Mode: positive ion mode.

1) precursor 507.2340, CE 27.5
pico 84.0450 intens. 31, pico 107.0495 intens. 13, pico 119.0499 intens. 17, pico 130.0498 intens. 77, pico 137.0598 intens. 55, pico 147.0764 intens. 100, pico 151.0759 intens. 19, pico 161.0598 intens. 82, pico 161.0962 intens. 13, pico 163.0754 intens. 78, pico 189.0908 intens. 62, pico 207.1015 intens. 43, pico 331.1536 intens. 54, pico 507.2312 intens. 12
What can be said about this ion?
Low-mass fragments fit 151.0759 C9H11O2+, 147.0764 C5H11N2O3+, 137.0598 C8H9O2+, 130.0498 C5H8NO3+, 107.0495 C7H7O+. No formula scored well. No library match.

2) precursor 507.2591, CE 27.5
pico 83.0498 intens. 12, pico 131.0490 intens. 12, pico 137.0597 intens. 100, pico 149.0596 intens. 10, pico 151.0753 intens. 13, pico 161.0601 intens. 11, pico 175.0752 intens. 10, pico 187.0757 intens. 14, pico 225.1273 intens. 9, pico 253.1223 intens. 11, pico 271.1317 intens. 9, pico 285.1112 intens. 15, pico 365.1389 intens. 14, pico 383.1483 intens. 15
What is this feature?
Ion formula probably C27H39O9+.
Assigned peaks: 253.1223: C17H17O2+ | 225.1273: C16H17O+ | 187.0757: C12H11O2+ | 175.0752: C11H11O2+ | 161.0601: C10H9O2+ | 151.0753: C9H11O2+ | 149.0596: C9H9O2+ | 137.0597: C8H9O2+ | 131.0490: C9H7O+ | 83.0498: C5H7O+

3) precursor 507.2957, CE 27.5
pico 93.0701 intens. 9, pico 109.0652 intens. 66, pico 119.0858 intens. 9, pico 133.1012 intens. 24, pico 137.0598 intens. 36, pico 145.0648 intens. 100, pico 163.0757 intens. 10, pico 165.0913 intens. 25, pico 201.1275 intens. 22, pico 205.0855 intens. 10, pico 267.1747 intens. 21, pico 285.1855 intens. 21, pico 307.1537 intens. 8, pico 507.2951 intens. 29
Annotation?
Tentative formulas, best first: C28H43O8+ (score 0.86, explains 94%). If C28H43O8+: fragments: 307.1537 C17H23O5+, 285.1855 C19H25O2+, 267.1747 C19H23O+, 205.0855 C12H13O3+, 201.1275 C14H17O+, 165.0913 C10H13O2+, 163.0757 C10H11O2+, 145.0648 C10H9O+, 137.0598 C8H9O2+, 133.1012 C10H13+, 119.0858 C9H11+, 109.0652 C7H9O+, 93.0701 C7H9+. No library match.

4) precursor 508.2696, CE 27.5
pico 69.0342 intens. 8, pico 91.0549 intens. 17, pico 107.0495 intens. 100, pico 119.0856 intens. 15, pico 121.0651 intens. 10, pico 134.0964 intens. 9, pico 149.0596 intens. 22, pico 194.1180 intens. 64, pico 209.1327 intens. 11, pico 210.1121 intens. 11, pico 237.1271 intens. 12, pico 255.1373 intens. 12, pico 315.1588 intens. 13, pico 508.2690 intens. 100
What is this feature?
Ion formula probably C30H38NO6+.
Assigned peaks: 508.2690: precursor | 315.1588: C19H23O4+ | 255.1373: C17H19O2+ | 237.1271: C17H17O+ | 210.1121: C11H16NO3+ | 209.1327: C16H17+ | 194.1180: C11H16NO2+ | 149.0596: C9H9O2+ | 134.0964: C9H12N+ | 121.0651: C8H9O+ | 119.0856: C9H11+ | 107.0495: C7H7O+ | 91.0549: C7H7+ | 69.0342: C4H5O+

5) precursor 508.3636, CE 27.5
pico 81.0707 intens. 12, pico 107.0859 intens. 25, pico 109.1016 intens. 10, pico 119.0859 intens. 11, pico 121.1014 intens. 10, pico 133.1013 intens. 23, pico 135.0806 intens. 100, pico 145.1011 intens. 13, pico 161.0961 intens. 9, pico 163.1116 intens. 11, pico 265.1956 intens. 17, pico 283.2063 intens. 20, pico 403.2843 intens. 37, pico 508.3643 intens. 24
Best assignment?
Ion formula probably C29H50NO6+.
Assigned peaks: 508.3643: precursor | 403.2843: C25H39O4+ | 265.1956: C20H25+ | 163.1116: C11H15O+ | 161.0961: C11H13O+ | 145.1011: C11H13+ | 135.0806: C9H11O+ | 133.1013: C10H13+ | 121.1014: C9H13+ | 119.0859: C9H11+ | 109.1016: C8H13+ | 107.0859: C8H11+ | 81.0707: C6H9+

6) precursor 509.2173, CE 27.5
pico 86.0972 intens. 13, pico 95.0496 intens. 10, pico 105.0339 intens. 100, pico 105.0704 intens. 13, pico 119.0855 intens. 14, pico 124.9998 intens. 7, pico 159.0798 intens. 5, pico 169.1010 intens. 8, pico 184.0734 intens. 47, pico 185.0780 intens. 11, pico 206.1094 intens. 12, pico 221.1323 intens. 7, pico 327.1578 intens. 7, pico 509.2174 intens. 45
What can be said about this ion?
Low-mass fragments fit 169.1010 C13H13+, 119.0855 C9H11+, 105.0704 C8H9+, 95.0496 C6H7O+. No formula scored well. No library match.

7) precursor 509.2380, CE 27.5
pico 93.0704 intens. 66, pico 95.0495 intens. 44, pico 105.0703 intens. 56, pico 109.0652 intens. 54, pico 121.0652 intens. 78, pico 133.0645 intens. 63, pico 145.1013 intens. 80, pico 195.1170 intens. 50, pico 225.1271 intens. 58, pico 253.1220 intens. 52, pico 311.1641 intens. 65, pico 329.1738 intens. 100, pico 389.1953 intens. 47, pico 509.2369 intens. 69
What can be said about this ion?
Ion formula C26H37O10+; adduct and structure open.
Assigned peaks: 509.2369: precursor | 389.1953: C22H29O6+ | 311.1641: C20H23O3+ | 253.1220: C17H17O2+ | 225.1271: C16H17O+ | 195.1170: C15H15+ | 145.1013: C11H13+ | 133.0645: C9H9O+ | 121.0652: C8H9O+ | 109.0652: C7H9O+ | 105.0703: C8H9+ | 95.0495: C6H7O+ | 93.0704: C7H9+

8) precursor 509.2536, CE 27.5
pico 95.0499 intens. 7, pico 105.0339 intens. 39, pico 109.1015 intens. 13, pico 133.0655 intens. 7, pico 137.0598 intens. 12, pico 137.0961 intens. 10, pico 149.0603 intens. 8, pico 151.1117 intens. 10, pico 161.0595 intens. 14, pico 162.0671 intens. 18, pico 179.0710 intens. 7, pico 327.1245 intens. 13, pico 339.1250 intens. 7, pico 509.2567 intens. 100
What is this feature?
Low-mass fragments fit 151.1117 C10H15O+, 137.0961 C9H13O+, 137.0598 C8H9O2+, 109.1015 C8H13+. No formula scored well. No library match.

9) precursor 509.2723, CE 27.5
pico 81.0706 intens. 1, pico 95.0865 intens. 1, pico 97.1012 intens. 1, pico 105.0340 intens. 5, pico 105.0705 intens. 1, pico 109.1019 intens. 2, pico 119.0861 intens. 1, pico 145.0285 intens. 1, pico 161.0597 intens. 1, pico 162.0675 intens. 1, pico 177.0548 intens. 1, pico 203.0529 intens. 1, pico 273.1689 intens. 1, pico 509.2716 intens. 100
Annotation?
Ion formula probably C25H42NaO9+.
Assigned peaks: 509.2716: precursor | 273.1689: C14H25O5+ | 203.0529: C6H12NaO6+ | 177.0548: C10H9O3+ | 162.0675: C10H10O2+• | 161.0597: C10H9O2+ | 145.0285: C9H5O2+ | 119.0861: C9H11+ | 109.1019: C8H13+ | 105.0705: C8H9+ | 105.0340: C7H5O+ | 97.1012: C7H13+ | 95.0865: C7H11+ | 81.0706: C6H9+

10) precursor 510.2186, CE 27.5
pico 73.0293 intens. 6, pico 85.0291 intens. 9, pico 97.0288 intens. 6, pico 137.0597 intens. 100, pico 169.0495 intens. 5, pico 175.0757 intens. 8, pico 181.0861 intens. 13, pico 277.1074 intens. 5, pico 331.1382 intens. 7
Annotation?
C21H36NO13+; most likely C21H32O13 as [M+NH4]+. No structure assigned.
Assigned peaks: 331.1382: C15H23O8+ | 277.1074: C15H17O5+ | 181.0861: C10H13O3+ | 175.0757: C11H11O2+ | 169.0495: C8H9O4+ | 137.0597: C8H9O2+ | 97.0288: C5H5O2+ | 85.0291: C4H5O2+ | 73.0293: C3H5O2+

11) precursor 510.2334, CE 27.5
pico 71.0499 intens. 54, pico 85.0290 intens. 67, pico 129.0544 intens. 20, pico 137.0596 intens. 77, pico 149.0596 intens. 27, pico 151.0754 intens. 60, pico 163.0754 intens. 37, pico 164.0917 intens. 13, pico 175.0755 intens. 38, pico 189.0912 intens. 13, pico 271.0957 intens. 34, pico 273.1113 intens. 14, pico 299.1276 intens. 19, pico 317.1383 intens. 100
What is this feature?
[M+NH4]+ of C25H32O10; probably Massonianoside B, COc1cc(C2Oc3c(O)cc(CCCO)cc3C2CO)ccc1OC1OC(C)C(O)C(O)C1O or a near isomer.
Assigned peaks: 317.1383: C18H21O5+ | 299.1276: C18H19O4+ | 189.0912: C12H13O2+ | 175.0755: C11H11O2+ | 164.0917: C6H14NO4+ | 163.0754: C10H11O2+ | 151.0754: C9H11O2+ | 149.0596: C9H9O2+ | 137.0596: C8H9O2+ | 129.0544: C6H9O3+ | 85.0290: C4H5O2+ | 71.0499: C4H7O+
Chance of each structure for C25H32O10 [M+NH4]+: Massonianoside B, COc1cc(C2Oc3c(O)cc(CCCO)cc3C2CO)ccc1OC1OC(C)C(O)C(O)C1O, p=0.76 | COc1cc(C2Oc3c(O)cc(CCCO)cc3C2COC2OC(C)C(O)C(O)C2O)ccc1O, p=0.06 | COc1cc(C2Oc3cc(CCCO)ccc3OC2COC2OC(C)C(O)C(O)C2O)ccc1O, p=0.03 | none of these, p=0.15

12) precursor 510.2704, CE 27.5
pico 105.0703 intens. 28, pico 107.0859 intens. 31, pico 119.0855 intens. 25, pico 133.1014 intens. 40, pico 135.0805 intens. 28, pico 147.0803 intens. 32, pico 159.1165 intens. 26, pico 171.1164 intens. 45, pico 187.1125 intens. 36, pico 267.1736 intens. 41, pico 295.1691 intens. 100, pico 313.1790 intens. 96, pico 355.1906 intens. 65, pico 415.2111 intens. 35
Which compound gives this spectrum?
C26H40NO9+; most likely C26H36O9 as [M+NH4]+. No structure assigned.
Assigned peaks: 415.2111: C24H31O6+ | 187.1125: C13H15O+ | 171.1164: C13H15+ | 159.1165: C12H15+ | 147.0803: C10H11O+ | 135.0805: C9H11O+ | 133.1014: C10H13+ | 119.0855: C9H11+ | 107.0859: C8H11+ | 105.0703: C8H9+

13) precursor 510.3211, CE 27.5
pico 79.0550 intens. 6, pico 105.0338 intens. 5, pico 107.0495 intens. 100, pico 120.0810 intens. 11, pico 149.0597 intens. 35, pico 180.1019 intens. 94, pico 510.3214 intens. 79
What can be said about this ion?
Ion formula probably C31H44NO5+.
Assigned peaks: 510.3214: precursor | 180.1019: C10H14NO2+ | 149.0597: C9H9O2+ | 120.0810: C8H10N+ | 107.0495: C7H7O+ | 105.0338: C7H5O+ | 79.0550: C6H7+

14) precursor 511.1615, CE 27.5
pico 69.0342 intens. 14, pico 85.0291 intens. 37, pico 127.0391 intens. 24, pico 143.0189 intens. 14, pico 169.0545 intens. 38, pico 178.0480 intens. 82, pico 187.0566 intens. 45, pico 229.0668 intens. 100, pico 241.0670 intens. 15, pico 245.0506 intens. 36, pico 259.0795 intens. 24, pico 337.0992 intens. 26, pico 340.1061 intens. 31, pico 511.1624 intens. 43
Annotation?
Losses from the precursor: C12H20O10 to 187.0566. Low-mass fragments fit 127.0391 C6H7O3+. No formula scored well. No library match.

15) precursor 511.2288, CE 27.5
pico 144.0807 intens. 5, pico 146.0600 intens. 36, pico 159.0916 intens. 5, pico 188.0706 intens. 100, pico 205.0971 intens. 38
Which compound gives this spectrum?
Tentative formulas, best first: C24H35N2O10+ (score 0.70, explains 100%). If C24H35N2O10+: peaks explained: 205.0971 C11H13N2O2+, 188.0706 C11H10NO2+, 159.0916 C10H11N2+, 146.0600 C9H8NO+, 144.0807 C10H10N+. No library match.

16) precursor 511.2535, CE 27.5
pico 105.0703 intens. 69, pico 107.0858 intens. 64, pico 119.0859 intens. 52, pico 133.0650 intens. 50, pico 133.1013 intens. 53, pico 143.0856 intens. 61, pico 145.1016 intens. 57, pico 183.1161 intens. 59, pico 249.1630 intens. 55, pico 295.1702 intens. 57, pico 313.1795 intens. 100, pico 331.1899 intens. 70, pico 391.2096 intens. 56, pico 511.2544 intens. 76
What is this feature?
Ion formula probably C26H39O10+.
Assigned peaks: 511.2544: precursor | 331.1899: C20H27O4+ | 313.1795: C20H25O3+ | 249.1630: C19H21+ | 183.1161: C14H15+ | 145.1016: C11H13+ | 143.0856: C11H11+ | 133.1013: C10H13+ | 133.0650: C9H9O+ | 119.0859: C9H11+ | 107.0858: C8H11+ | 105.0703: C8H9+

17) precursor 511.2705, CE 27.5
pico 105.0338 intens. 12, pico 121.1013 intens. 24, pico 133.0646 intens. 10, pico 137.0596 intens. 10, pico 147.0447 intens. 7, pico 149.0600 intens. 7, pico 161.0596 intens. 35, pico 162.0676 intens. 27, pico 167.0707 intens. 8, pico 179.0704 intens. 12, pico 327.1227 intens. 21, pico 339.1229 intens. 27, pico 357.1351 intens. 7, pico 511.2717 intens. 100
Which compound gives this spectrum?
Low-mass fragments fit 167.0707 C9H11O3+, 133.0646 C9H9O+, 121.1013 C9H13+. No formula scored well. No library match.

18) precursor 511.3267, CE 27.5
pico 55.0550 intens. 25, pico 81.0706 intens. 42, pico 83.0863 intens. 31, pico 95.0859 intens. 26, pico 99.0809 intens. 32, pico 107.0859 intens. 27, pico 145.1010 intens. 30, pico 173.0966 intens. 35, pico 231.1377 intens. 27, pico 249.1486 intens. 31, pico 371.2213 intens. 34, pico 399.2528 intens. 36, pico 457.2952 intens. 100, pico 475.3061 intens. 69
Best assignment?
[M+H]+ of C28H46O8; probably CC(CC(O)C(C)(O)C1CCC2(O)C3=CC(=O)C4CC(O)C(O)CC4(C)C3CCC12C)C(C)(O)CO or a near isomer.
Assigned peaks: 475.3061: C28H43O6+ | 457.2952: C28H41O5+ | 399.2528: C25H35O4+ | 249.1486: C15H21O3+ | 231.1377: C15H19O2+ | 173.0966: C12H13O+ | 145.1010: C11H13+ | 107.0859: C8H11+ | 99.0809: C6H11O+ | 95.0859: C7H11+ | 83.0863: C6H11+ | 81.0706: C6H9+ | 55.0550: C4H7+
Chance of each structure for C28H46O8 [M+H]+: CC(CC(O)C(C)(O)C1CCC2(O)C3=CC(=O)C4CC(O)C(O)CC4(C)C3CCC12C)C(C)(O)CO, p=0.16 | CC(C)(O)C(CO)CC(O)C(C)(O)C1CCC2(O)C3=CC(=O)C4CC(O)C(O)CC4(C)C3CCC12C, p=0.04 | none of these, p=0.80

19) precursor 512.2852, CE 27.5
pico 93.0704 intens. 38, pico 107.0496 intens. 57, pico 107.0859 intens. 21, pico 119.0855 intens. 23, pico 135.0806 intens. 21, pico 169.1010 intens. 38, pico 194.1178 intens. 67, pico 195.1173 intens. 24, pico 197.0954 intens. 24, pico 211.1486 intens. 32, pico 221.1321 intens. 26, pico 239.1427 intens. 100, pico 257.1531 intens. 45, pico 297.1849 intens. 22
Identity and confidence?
Ion formula probably C26H42NO9+.
Assigned peaks: 257.1531: C17H21O2+ | 239.1427: C17H19O+ | 221.1321: C17H17+ | 211.1486: C16H19+ | 197.0954: C14H13O+ | 195.1173: C15H15+ | 194.1178: C11H16NO2+ | 169.1010: C13H13+ | 135.0806: C9H11O+ | 119.0855: C9H11+ | 107.0859: C8H11+ | 107.0496: C7H7O+ | 93.0704: C7H9+

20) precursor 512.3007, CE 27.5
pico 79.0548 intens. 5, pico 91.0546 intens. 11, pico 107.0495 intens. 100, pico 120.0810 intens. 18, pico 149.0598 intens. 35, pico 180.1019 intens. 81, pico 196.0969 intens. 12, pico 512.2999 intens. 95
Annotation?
Tentative formulas, best first: C30H42NO6+ (score 0.88, explains 77%). If C30H42NO6+: fragments: 196.0969 C10H14NO3+, 180.1019 C10H14NO2+, 149.0598 C9H9O2+, 120.0810 C8H10N+, 107.0495 C7H7O+, 91.0546 C7H7+, 79.0548 C6H7+. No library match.

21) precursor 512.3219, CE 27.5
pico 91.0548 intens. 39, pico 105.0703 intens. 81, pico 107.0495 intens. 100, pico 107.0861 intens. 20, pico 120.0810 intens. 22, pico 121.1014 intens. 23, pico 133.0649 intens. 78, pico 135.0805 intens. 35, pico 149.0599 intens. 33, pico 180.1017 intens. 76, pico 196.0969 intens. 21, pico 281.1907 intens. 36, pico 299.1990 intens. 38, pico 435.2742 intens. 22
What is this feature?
Tentative formulas, best first: C27H46NO8+ (score 0.88, explains 95%). If C27H46NO8+: peaks explained: 435.2742 C25H39O6+, 281.1907 C20H25O+, 196.0969 C10H14NO3+, 180.1017 C10H14NO2+, 149.0599 C9H9O2+, 135.0805 C9H11O+, 133.0649 C9H9O+, 121.1014 C9H13+, 120.0810 C8H10N+, 107.0861 C8H11+, 107.0495 C7H7O+, 105.0703 C8H9+, 91.0548 C7H7+. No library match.

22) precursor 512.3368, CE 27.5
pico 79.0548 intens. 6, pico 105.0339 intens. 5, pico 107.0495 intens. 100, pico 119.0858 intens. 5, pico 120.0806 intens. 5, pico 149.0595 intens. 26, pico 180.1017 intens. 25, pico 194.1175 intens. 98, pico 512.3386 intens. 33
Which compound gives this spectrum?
Tentative formulas, best first: C31H46NO5+ (score 0.84, explains 87%). If C31H46NO5+: fragment formulas: 194.1175 C11H16NO2+, 180.1017 C10H14NO2+, 149.0595 C9H9O2+, 120.0806 C8H10N+, 119.0858 C9H11+, 107.0495 C7H7O+, 105.0339 C7H5O+, 79.0548 C6H7+. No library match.

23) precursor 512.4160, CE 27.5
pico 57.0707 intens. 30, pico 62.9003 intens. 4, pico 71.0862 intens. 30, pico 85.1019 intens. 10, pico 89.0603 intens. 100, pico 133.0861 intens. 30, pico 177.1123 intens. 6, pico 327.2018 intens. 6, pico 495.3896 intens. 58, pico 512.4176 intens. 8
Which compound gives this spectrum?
[M+NH4]+ of C26H54O8; a weak lead is Dodecylheptaglycol, CCCCCCCCCCCCOCCOCCOCCOCCOCCOCCOCCO or something close to it.
Assigned peaks: 512.4176: precursor | 495.3896: C26H55O8+ | 327.2018: C14H31O8+ | 177.1123: C8H17O4+ | 133.0861: C6H13O3+ | 89.0603: C4H9O2+ | 85.1019: C6H13+ | 71.0862: C5H11+ | 57.0707: C4H9+
Chance of each structure for C26H54O8 [M+NH4]+: Dodecylheptaglycol, CCCCCCCCCCCCOCCOCCOCCOCCOCCOCCOCCO, p=0.51 | none of these, p=0.49

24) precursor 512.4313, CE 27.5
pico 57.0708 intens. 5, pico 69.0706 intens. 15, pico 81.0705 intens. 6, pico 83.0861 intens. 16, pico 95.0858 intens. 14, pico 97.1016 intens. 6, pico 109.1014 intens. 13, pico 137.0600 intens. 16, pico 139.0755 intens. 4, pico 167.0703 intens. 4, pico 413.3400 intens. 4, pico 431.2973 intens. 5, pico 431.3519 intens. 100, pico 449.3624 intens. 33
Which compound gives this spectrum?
C30H58NO5+; most likely C30H54O5 as [M+NH4]+. No structure assigned.
Assigned peaks: 449.3624: C28H49O4+ | 431.3519: C28H47O3+ | 167.0703: C9H11O3+ | 139.0755: C8H11O2+ | 137.0600: C8H9O2+ | 109.1014: C8H13+ | 97.1016: C7H13+ | 95.0858: C7H11+ | 83.0861: C6H11+ | 81.0705: C6H9+ | 69.0706: C5H9+ | 57.0708: C4H9+

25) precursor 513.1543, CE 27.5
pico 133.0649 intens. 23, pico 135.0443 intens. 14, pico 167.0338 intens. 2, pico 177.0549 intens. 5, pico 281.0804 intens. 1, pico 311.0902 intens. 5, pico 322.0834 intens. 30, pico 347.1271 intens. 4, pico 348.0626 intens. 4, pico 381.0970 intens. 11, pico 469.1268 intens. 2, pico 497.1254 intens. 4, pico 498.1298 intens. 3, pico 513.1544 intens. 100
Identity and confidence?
Ion formula probably C30H25O8+.
Assigned peaks: 513.1544: precursor | 381.0970: C21H17O7+ | 348.0626: C20H12O6+• | 347.1271: C22H19O4+ | 322.0834: C19H14O5+• | 281.0804: C17H13O4+ | 177.0549: C10H9O3+ | 167.0338: C8H7O4+ | 135.0443: C8H7O2+ | 133.0649: C9H9O+

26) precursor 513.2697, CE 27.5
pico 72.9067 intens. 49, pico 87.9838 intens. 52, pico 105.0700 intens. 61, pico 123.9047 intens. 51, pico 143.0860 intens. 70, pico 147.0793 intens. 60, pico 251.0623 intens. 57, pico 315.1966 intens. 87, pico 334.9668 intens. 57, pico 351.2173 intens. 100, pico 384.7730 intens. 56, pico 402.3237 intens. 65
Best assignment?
Ion formula probably C26H41O10+. Much of the strong signal is not assigned to this ion.

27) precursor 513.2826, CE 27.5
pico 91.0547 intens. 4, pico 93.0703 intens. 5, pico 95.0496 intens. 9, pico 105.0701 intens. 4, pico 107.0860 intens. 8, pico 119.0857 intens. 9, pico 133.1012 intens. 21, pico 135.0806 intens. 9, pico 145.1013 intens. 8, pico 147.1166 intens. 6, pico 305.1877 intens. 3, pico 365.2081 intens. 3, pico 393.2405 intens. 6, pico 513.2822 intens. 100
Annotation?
Ion formula probably C28H42NaO7+.
Assigned peaks: 513.2822: precursor | 393.2405: C24H34NaO3+ | 365.2081: C22H30NaO3+ | 305.1877: C20H26NaO+ | 147.1166: C11H15+ | 145.1013: C11H13+ | 135.0806: C9H11O+ | 133.1012: C10H13+ | 119.0857: C9H11+ | 107.0860: C8H11+ | 105.0701: C8H9+ | 95.0496: C6H7O+ | 93.0703: C7H9+ | 91.0547: C7H7+

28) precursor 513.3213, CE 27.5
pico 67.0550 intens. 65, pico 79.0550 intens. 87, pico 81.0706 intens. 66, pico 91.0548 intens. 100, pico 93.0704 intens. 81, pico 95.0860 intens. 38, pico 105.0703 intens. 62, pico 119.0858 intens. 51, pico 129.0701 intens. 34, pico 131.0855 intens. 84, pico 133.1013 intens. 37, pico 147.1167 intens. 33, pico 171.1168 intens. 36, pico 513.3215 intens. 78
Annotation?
Low-mass fragments fit 171.1168 C13H15+, 147.1167 C11H15+, 133.1013 C10H13+, 131.0855 C10H11+, 129.0701 C10H9+, 119.0858 C9H11+, 105.0703 C8H9+, 95.0860 C7H11+, 93.0704 C7H9+, 91.0548 C7H7+. Possible markers: 91.0548 (benzyl or tropylium). No formula scored well. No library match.

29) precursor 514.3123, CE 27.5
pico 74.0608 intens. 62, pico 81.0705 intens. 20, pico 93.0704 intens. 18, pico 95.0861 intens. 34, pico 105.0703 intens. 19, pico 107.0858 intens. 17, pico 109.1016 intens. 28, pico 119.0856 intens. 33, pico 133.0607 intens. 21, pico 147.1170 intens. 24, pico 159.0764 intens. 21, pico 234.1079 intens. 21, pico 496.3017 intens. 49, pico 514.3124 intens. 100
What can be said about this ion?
[M+H]+ of C25H43N3O8; a weak lead is Eucalactam B, CCC(C)C1OC(=O)CNC(=O)CNC(=O)C(C(C)O)NC(=O)C(C)C(O)CC(O)CCC=CC1C or something close to it.
Assigned peaks: 514.3124: precursor | 496.3017: C25H42N3O7+ | 234.1079: C8H16N3O5+ | 159.0764: C6H11N2O3+ | 147.1170: C11H15+ | 133.0607: C4H9N2O3+ | 119.0856: C9H11+ | 109.1016: C8H13+ | 107.0858: C8H11+ | 105.0703: C8H9+ | 95.0861: C7H11+ | 93.0704: C7H9+ | 81.0705: C6H9+ | 74.0608: C3H8NO+
Chance of each structure for C25H43N3O8 [M+H]+: Eucalactam B, CCC(C)C1OC(=O)CNC(=O)CNC(=O)C(C(C)O)NC(=O)C(C)C(O)CC(O)CCC=CC1C, p=0.58 | none of these, p=0.42

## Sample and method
Species named by the depositors: Taxus wallichiana var. chinensis
Mass spectrometer: Q Exactive
Study: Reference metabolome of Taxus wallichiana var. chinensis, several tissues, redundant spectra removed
